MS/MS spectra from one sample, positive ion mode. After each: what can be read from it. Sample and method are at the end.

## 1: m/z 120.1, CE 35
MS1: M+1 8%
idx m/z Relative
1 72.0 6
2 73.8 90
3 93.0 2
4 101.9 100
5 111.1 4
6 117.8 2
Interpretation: Ion formula probably C8H10N+. This spectrum alone may not be enough to confirm it. Observed at 175 s.

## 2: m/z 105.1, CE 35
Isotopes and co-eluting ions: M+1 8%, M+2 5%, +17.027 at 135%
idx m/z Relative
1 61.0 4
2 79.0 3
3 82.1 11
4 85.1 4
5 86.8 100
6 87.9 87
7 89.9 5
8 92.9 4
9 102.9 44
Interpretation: Ion formula probably C8H9+. This spectrum alone may not be enough to confirm it. Observed at 219 s.

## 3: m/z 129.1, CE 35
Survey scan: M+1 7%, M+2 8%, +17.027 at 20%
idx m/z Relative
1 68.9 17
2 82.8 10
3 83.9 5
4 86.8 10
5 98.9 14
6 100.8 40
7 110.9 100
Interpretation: Ion formula probably C6H9O3+. This spectrum alone may not be enough to confirm it. Observed at 265 s.

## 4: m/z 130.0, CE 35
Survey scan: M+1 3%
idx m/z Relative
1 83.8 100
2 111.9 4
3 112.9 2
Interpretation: Ion formula probably C5H8NO3+. This spectrum alone may not be enough to confirm it. Observed at 314 s.

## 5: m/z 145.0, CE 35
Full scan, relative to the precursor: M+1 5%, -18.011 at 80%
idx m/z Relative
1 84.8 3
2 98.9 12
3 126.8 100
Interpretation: Ion formula probably C6H9O4+. This spectrum alone may not be enough to confirm it. Observed at 321 s.

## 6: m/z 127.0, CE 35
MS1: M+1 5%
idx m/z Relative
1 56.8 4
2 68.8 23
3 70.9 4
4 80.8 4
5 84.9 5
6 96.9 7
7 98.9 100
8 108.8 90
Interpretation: Ion formula probably C6H7O3+. This spectrum alone may not be enough to confirm it. Observed at 373 s.

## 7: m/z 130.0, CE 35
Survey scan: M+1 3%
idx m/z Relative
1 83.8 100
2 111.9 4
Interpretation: Ion formula probably C5H8NO3+. This spectrum alone may not be enough to confirm it. Observed at 382 s.

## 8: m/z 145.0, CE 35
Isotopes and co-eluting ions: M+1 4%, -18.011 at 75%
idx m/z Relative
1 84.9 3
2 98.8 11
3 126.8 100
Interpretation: Ion formula probably C6H9O4+. This spectrum alone may not be enough to confirm it. Observed at 427 s.

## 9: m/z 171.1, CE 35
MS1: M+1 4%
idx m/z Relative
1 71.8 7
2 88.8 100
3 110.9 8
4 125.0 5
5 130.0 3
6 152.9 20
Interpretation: Ion formula probably C9H19N2O+. This spectrum alone may not be enough to confirm it. Observed at 444 s.

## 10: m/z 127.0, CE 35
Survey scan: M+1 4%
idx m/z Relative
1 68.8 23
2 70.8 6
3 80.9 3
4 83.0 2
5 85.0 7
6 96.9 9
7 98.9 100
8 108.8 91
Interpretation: Ion formula probably C6H7O3+. This spectrum alone may not be enough to confirm it. Observed at 447 s.

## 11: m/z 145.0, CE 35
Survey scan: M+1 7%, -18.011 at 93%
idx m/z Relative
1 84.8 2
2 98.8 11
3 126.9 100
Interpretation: Ion formula probably C6H9O4+. This spectrum alone may not be enough to confirm it. Observed at 514 s.

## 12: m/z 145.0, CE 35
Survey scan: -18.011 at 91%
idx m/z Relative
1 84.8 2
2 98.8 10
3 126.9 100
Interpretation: Ion formula probably C6H9O4+. This spectrum alone may not be enough to confirm it. Observed at 560 s.

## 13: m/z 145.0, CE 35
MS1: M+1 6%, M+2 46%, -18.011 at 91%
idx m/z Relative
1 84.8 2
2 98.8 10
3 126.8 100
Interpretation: Ion formula probably C6H9O4+. This spectrum alone may not be enough to confirm it. Observed at 587 s.

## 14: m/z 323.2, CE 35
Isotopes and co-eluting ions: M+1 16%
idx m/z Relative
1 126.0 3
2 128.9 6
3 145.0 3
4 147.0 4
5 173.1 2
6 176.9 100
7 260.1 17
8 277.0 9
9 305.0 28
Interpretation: Ion formula probably C16H23N2O5+. This spectrum alone may not be enough to confirm it. Observed at 633 s.

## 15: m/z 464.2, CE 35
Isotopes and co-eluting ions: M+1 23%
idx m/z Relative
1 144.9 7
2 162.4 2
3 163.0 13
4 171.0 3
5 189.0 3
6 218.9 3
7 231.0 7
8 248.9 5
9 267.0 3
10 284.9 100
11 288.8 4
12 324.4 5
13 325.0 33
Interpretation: Ion formula probably C20H34NO11+. This spectrum alone may not be enough to confirm it. Observed at 660 s.

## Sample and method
Source given for the study: Solanum lycopersicum
Acquired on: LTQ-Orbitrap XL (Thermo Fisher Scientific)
Sample: organism: Solanum lycopersicum; tissue: fruit; isolate: KTP001; dev stage: stage 4 fruit
Project: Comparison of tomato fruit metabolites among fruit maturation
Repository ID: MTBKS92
